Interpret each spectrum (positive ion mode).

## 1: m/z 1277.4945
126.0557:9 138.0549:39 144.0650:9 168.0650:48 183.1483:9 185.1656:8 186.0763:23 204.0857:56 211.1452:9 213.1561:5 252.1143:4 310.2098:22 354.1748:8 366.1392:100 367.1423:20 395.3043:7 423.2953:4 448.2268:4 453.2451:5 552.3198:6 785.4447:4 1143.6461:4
By mass alone: 144.0650 C6H10NO3+, 138.0549 C7H8NO2+, 126.0557 C6H8NO2+. No confident formula. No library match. It comes off at 4.5 min.

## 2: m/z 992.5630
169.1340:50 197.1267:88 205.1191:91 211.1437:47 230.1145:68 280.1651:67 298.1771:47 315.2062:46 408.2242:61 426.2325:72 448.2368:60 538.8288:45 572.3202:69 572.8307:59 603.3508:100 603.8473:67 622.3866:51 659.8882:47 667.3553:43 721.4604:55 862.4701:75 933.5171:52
By mass alone: 169.1340 C9H17N2O+. No confident formula. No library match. It comes off at 4.5 min.

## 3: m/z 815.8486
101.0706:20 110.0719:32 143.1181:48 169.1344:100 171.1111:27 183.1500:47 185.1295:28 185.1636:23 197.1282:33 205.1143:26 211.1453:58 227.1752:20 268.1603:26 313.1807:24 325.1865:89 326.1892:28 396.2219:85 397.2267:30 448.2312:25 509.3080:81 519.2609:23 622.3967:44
By mass alone: 143.1181 C7H15N2O+, 101.0706 C4H9N2O+. No confident formula. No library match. It comes off at 4.6 min.

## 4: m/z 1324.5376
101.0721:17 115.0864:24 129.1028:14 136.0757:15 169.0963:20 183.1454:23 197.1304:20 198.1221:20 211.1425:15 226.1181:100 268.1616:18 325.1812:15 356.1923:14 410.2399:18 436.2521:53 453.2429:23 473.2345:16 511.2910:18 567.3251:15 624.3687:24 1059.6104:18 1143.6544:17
By mass alone: 136.0757 C8H10NO+, 129.1028 C6H13N2O+, 115.0864 C5H11N2O+. Commonly read as 136.0757 (tyrosine immonium), though other structures fit. No confident formula. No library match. It comes off at 5.1 min.

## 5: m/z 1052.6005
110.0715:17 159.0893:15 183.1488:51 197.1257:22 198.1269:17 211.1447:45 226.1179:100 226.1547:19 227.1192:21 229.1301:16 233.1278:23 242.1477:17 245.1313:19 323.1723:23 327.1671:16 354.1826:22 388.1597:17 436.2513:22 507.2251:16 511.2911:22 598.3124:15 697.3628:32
No confident formula. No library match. It comes off at 5.4 min.

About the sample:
Organism or sample type: Homo sapiens
MS platform: maXis
Study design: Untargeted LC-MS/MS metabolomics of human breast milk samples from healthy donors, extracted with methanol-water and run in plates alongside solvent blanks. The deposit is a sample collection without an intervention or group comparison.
Clinical group: healthy
Method: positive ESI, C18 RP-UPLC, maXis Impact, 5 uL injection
Extract: methanol-water (4:1)
Material: breast milk
Keywords: breast milk, GNPS, SEED CMI
